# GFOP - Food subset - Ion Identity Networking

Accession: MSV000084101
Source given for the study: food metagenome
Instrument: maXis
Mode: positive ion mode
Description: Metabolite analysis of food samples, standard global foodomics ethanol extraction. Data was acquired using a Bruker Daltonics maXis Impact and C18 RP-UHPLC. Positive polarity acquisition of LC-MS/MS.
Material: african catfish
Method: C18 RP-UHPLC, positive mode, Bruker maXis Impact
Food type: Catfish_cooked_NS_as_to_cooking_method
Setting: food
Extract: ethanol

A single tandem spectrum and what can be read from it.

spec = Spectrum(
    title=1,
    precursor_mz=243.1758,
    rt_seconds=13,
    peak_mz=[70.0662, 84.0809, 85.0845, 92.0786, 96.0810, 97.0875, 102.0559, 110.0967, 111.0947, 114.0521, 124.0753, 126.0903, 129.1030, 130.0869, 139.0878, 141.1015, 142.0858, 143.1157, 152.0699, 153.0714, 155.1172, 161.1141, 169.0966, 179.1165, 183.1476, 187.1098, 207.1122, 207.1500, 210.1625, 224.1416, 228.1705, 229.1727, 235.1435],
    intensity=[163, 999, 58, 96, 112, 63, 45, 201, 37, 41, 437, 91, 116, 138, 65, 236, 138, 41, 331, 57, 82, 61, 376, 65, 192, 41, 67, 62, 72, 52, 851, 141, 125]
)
Unknown.
